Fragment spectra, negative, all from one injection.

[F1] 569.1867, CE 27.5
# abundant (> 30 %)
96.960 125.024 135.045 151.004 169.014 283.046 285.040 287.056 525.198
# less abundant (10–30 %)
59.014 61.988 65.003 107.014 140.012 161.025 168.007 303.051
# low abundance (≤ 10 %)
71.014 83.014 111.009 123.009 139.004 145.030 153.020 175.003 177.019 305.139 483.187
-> Precursor loses CO2 to 525.198. Fragments with one fitting formula: 125.024 C6H5O3-, 111.009 C5H3O3-, 83.014 C4H3O2-, 71.014 C3H3O2-, 59.014 C2H3O2-.

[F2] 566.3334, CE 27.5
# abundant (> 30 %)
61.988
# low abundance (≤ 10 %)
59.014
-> Ranked ion formulas (unconfirmed): C30H48NO9- 0.78.

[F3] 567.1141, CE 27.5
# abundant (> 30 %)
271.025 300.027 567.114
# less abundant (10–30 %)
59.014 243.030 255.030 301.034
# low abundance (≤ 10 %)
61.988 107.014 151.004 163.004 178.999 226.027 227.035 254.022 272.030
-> Tentatively O=C(OC1C(Oc2c(-c3ccc(O)c(O)c3)oc3cc(O)cc(O)c3c2=O)OC(CO)C(O)C1O)c1ccccc1 or a related isomer (C28H24O13, [M-H]-). Class: Flavonoids. Confidence 0.53.
Peak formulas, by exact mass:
59.014 C2H3O2-
227.035 C13H7O4-
243.030 C13H7O5-
300.027 C15H8O7-•
567.114 C28H23O13- (precursor)
Ranked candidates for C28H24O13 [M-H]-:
O=C(OCC1OC(Oc2c(-c3ccc(O)c(O)c3)oc3cc(O)cc(O)c3c2=O)C(O)C(O)C1O)c1ccccc1: 30%
O=C(OC1C(Oc2c(-c3ccc(O)c(O)c3)oc3cc(O)cc(O)c3c2=O)OC(CO)C(O)C1O)c1ccccc1: 11%
O=C(OC1C(CO)OC(Oc2c(-c3ccc(O)c(O)c3)oc3cc(O)cc(O)c3c2=O)C(O)C1O)c1ccccc1 (in silico): 3%
not listed: 56%

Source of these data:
Organism listed for the study: Rosa multiflora
Instrument: Q Exactive
Data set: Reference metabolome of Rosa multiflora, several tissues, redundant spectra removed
